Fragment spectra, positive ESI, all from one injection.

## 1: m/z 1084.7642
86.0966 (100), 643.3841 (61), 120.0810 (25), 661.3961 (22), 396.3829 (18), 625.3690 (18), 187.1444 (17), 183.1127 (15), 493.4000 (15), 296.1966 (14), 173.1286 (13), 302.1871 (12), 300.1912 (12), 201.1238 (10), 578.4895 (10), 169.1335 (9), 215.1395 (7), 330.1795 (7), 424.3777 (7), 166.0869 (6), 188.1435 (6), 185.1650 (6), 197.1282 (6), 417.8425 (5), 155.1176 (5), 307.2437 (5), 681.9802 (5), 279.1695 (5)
Fragments with one fitting formula: 173.1286 C8H17N2O2+, 166.0869 C9H12NO2+, 120.0810 C8H10N+, 86.0966 C5H12N+. Commonly read as 120.0810 (phenylalanine immonium), 86.0966 (leucine or isoleucine immonium), though other structures fit. RT 9.7 min.

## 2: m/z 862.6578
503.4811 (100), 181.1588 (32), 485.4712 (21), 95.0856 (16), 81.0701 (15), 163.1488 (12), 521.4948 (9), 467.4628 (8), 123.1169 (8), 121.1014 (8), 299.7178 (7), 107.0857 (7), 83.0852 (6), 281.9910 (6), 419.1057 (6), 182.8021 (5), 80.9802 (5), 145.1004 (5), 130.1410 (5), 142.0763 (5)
Fragments with one fitting formula: 163.1488 C12H19+, 123.1169 C9H15+, 121.1014 C9H13+, 107.0857 C8H11+, 95.0856 C7H11+, 83.0852 C6H11+, 81.0701 C6H9+. RT 9.5 min.

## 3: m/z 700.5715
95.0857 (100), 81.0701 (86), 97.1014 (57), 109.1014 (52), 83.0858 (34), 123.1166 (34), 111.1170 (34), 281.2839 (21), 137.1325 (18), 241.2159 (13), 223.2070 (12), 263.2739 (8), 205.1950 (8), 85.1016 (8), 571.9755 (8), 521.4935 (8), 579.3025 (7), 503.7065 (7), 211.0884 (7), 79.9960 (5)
Ranked ion formulas (unconfirmed): C40H78NO8+ (score 0.81, explains 82%). The first would be C40H77NO8 as [M+H]+. Assuming C40H78NO8+: main product ions: 521.4935 C34H65O3+, 281.2839 C19H37O+, 263.2739 C19H35+, 241.2159 C15H29O2+, 205.1950 C15H25+, 137.1325 C10H17+, 123.1166 C9H15+, 111.1170 C8H15+, 109.1014 C8H13+, 97.1014 C7H13+, 95.0857 C7H11+, 85.1016 C6H13+, 83.0858 C6H11+, 81.0701 C6H9+. RT 11.1 min.

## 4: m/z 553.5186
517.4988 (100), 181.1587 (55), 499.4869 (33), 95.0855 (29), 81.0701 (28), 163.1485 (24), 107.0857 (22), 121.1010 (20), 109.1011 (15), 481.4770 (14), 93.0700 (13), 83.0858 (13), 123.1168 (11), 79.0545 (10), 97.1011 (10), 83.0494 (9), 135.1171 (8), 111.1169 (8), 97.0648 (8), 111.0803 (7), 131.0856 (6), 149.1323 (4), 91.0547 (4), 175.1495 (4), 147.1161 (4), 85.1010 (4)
Tentative composition C35H69O4+. Confidence 0.82. RT 9.8 min.
Peak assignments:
79.0545 C6H7+
81.0701 C6H9+
83.0494 C5H7O+
83.0858 C6H11+
85.1010 C6H13+
91.0547 C7H7+
93.0700 C7H9+
95.0855 C7H11+
97.0648 C6H9O+
97.1011 C7H13+
107.0857 C8H11+
109.1011 C8H13+
111.0803 C7H11O+
111.1169 C8H15+
121.1010 C9H13+
123.1168 C9H15+
131.0856 C10H11+
135.1171 C10H15+
147.1161 C11H15+
149.1323 C11H17+
163.1485 C12H19+
181.1587 C12H21O+
481.4770 C35H61+ (loss of H8O4)
499.4869 C35H63O+ (loss of 3 H2O)
517.4988 C35H65O2+ (loss of 2 H2O)

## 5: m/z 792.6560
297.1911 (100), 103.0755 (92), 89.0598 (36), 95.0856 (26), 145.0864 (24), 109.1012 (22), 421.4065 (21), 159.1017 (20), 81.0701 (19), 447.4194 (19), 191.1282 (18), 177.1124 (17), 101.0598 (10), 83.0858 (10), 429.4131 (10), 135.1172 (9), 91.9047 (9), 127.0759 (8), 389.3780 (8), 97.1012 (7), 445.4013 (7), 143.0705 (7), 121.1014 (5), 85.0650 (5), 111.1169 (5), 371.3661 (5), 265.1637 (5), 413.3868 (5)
Fragments with one fitting formula: 159.1017 C8H15O3+, 145.0864 C7H13O3+, 143.0705 C7H11O3+, 135.1172 C10H15+, 127.0759 C7H11O2+, 121.1014 C9H13+, 111.1169 C8H15+, 109.1012 C8H13+, 103.0755 C5H11O2+, 101.0598 C5H9O2+, 97.1012 C7H13+, 95.0856 C7H11+, 89.0598 C4H9O2+, 85.0650 C5H9O+, 83.0858 C6H11+, 81.0701 C6H9+. Commonly read as 89.0598 (polyethylene glycol unit), though other structures fit. RT 10.6 min.

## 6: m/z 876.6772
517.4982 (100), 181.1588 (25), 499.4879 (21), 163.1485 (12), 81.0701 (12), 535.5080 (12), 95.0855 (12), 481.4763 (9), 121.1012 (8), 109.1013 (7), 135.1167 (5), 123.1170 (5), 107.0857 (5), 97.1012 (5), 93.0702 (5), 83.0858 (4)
Fragments with one fitting formula: 163.1485 C12H19+, 135.1167 C10H15+, 123.1170 C9H15+, 121.1012 C9H13+, 109.1013 C8H13+, 95.0855 C7H11+, 81.0701 C6H9+. RT 9.8 min.

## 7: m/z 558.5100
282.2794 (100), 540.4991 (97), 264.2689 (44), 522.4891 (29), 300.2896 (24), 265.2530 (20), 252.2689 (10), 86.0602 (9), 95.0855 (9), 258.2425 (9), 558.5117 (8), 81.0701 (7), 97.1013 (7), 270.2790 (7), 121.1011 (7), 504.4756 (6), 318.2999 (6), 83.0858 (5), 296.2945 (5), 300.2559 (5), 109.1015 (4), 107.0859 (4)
Probably Cer 33:0;O4, C33H67NO5, as [M+H]+. Confidence 0.88. RT 9.9 min.
Peak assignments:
81.0701 C6H9+
83.0858 C6H11+
86.0602 C4H8NO+
95.0855 C7H11+
97.1013 C7H13+
107.0859 C8H11+
109.1015 C8H13+
121.1011 C9H13+
252.2689 C17H34N+
258.2425 C15H32NO2+
264.2689 C18H34N+
265.2530 C18H33O+
270.2790 C17H36NO+
282.2794 C18H36NO+
296.2945 C19H38NO+
300.2896 C18H38NO2+
318.2999 C18H40NO3+
522.4891 C33H64NO3+ (loss of 2 H2O)
540.4991 C33H66NO4+ (loss of H2O)
558.5117 C33H68NO5+ precursor

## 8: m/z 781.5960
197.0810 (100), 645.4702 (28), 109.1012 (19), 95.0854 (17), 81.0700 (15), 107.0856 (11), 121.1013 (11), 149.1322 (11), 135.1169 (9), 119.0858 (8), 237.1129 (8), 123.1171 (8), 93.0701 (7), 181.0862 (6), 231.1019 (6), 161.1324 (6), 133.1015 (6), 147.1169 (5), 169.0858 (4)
Fragments with one fitting formula: 161.1324 C12H17+, 149.1322 C11H17+, 147.1169 C11H15+, 135.1169 C10H15+, 133.1015 C10H13+, 123.1171 C9H15+, 121.1013 C9H13+, 119.0858 C9H11+, 109.1012 C8H13+, 107.0856 C8H11+, 95.0854 C7H11+, 93.0701 C7H9+, 81.0700 C6H9+. RT 9.5 min.

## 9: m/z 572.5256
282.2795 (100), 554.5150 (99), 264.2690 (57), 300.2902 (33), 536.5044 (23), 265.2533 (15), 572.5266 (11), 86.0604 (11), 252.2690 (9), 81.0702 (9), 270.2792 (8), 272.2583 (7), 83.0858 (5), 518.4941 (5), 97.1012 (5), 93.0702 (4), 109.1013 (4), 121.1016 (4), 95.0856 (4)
Ion C34H70NO5+, likely [M+H]+ of C34H69NO5; structure open. Confidence 0.98. RT 10.5 min.
Peak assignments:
81.0702 C6H9+
83.0858 C6H11+
86.0604 C4H8NO+
93.0702 C7H9+
95.0856 C7H11+
97.1012 C7H13+
109.1013 C8H13+
121.1016 C9H13+
252.2690 C17H34N+
264.2690 C18H34N+
265.2533 C18H33O+
270.2792 C17H36NO+
272.2583 C16H34NO2+
282.2795 C18H36NO+
300.2902 C18H38NO2+
518.4941 C34H64NO2+ (loss of 3 H2O)
536.5044 C34H66NO3+ (loss of 2 H2O)
554.5150 C34H68NO4+ (loss of H2O)
572.5266 C34H70NO5+ precursor

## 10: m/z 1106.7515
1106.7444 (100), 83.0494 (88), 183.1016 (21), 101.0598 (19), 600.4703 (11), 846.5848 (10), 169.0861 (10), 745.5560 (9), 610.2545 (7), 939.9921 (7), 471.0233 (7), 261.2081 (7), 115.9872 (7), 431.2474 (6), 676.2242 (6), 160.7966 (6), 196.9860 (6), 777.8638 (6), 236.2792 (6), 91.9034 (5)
Fragments with one fitting formula: 101.0598 C5H9O2+, 83.0494 C5H7O+. RT 9.7 min.

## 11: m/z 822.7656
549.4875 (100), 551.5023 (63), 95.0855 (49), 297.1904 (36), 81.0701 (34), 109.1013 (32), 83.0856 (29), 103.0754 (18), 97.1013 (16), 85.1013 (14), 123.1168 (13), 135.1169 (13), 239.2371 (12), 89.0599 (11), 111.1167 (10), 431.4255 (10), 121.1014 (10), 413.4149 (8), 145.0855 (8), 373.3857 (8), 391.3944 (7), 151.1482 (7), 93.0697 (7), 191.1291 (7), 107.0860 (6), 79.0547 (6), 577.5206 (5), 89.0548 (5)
Fragments with one fitting formula: 151.1482 C11H19+, 135.1169 C10H15+, 123.1168 C9H15+, 121.1014 C9H13+, 111.1167 C8H15+, 109.1013 C8H13+, 107.0860 C8H11+, 103.0754 C5H11O2+, 97.1013 C7H13+, 95.0855 C7H11+, 93.0697 C7H9+, 89.0599 C4H9O2+, 85.1013 C6H13+, 83.0856 C6H11+, 81.0701 C6H9+, 79.0547 C6H7+. RT 10.5 min.

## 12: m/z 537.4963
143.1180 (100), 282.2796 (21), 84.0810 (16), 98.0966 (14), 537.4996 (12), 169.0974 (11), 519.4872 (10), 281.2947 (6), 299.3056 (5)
Fragments with one fitting formula: 169.0974 C8H13N2O2+, 143.1180 C7H15N2O+, 98.0966 C6H12N+, 84.0810 C5H10N+. Commonly read as 84.0810 (lysine or pipecolate immonium), though other structures fit. RT 11.4 min.

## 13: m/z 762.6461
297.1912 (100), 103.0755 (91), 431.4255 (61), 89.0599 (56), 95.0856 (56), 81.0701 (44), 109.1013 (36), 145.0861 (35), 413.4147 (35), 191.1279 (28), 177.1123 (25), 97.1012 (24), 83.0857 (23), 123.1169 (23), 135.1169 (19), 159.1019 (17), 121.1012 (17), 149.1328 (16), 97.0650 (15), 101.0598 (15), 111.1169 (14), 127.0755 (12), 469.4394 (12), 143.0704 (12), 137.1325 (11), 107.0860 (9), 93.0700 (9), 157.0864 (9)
Fragments with one fitting formula: 159.1019 C8H15O3+, 157.0864 C8H13O3+, 149.1328 C11H17+, 145.0861 C7H13O3+, 143.0704 C7H11O3+, 137.1325 C10H17+, 135.1169 C10H15+, 127.0755 C7H11O2+, 123.1169 C9H15+, 121.1012 C9H13+, 111.1169 C8H15+, 109.1013 C8H13+, 107.0860 C8H11+, 103.0755 C5H11O2+, 101.0598 C5H9O2+, 97.1012 C7H13+, 97.0650 C6H9O+, 95.0856 C7H11+, 93.0700 C7H9+, 89.0599 C4H9O2+, 83.0857 C6H11+, 81.0701 C6H9+. Commonly read as 89.0599 (polyethylene glycol unit), though other structures fit. RT 10.8 min.

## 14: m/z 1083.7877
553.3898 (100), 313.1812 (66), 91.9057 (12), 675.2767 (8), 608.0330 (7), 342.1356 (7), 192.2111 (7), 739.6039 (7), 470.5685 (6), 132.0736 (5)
Tentative composition C60H116NaO10S2+. Another ion of the same compound would help confirm this. Much of the strong signal is not assigned to this ion. RT 10.4 min.

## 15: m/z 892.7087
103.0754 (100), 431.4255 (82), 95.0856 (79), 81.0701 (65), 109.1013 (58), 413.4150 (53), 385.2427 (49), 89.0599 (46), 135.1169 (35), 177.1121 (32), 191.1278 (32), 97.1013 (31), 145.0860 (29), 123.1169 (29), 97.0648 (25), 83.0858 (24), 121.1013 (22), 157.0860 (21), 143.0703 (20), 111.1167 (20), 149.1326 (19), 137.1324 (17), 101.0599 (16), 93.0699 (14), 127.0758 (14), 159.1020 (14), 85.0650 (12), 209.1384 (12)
Fragments with one fitting formula: 159.1020 C8H15O3+, 157.0860 C8H13O3+, 149.1326 C11H17+, 145.0860 C7H13O3+, 143.0703 C7H11O3+, 137.1324 C10H17+, 135.1169 C10H15+, 127.0758 C7H11O2+, 123.1169 C9H15+, 121.1013 C9H13+, 111.1167 C8H15+, 109.1013 C8H13+, 103.0754 C5H11O2+, 101.0599 C5H9O2+, 97.1013 C7H13+, 97.0648 C6H9O+, 95.0856 C7H11+, 93.0699 C7H9+, 89.0599 C4H9O2+, 85.0650 C5H9O+, 83.0858 C6H11+, 81.0701 C6H9+. Commonly read as 89.0599 (polyethylene glycol unit), though other structures fit. RT 11.3 min.

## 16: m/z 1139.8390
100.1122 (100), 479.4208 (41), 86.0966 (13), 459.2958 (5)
Fragments with one fitting formula: 100.1122 C6H14N+, 86.0966 C5H12N+. RT 10.6 min.

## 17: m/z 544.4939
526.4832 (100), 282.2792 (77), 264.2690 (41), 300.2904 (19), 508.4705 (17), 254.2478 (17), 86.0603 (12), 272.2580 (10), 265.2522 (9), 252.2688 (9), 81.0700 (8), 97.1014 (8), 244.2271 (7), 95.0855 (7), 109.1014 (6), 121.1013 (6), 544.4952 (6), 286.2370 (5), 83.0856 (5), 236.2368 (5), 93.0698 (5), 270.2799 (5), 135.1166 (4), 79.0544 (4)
A weak lead: Cer 32:0;O4, C32H65NO5, [M+H]+. Confidence 0.63. RT 9.6 min.
Peak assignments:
79.0544 C6H7+
81.0700 C6H9+
83.0856 C6H11+
86.0603 C4H8NO+
93.0698 C7H9+
95.0855 C7H11+
97.1014 C7H13+
109.1014 C8H13+
121.1013 C9H13+
135.1166 C10H15+
236.2368 C16H30N+
244.2271 C14H30NO2+
252.2688 C17H34N+
254.2478 C16H32NO+
264.2690 C18H34N+
265.2522 C18H33O+
270.2799 C17H36NO+
272.2580 C16H34NO2+
282.2792 C18H36NO+
286.2370 C16H32NO3+
300.2904 C18H38NO2+
526.4832 C32H64NO4+ (loss of H2O)
544.4952 C32H66NO5+ precursor

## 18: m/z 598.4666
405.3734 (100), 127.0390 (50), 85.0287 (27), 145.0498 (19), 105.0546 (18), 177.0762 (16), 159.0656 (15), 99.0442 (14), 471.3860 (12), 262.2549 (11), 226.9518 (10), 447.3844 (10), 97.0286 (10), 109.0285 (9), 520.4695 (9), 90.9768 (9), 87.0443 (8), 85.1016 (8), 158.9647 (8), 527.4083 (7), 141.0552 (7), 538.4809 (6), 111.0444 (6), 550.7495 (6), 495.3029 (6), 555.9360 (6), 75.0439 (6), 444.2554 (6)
Fragments with one fitting formula: 145.0498 C6H9O4+, 141.0552 C7H9O3+, 127.0390 C6H7O3+, 111.0444 C6H7O2+, 109.0285 C6H5O2+, 105.0546 C4H9O3+, 99.0442 C5H7O2+, 97.0286 C5H5O2+, 87.0443 C4H7O2+, 85.1016 C6H13+, 85.0287 C4H5O2+, 75.0439 C3H7O2+. RT 9.8 min.

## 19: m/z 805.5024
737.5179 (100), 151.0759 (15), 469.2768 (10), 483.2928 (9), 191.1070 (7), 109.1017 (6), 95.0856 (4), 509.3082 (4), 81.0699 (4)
Fragments with one fitting formula: 151.0759 C9H11O2+, 109.1017 C8H13+. RT 10.7 min.

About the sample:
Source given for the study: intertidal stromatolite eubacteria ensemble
Instrument: Q Exactive
Study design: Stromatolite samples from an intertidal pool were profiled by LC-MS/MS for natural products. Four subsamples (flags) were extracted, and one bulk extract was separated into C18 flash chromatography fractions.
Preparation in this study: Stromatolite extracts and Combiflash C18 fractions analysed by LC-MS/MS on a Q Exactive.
Setting: intertidal pool
Data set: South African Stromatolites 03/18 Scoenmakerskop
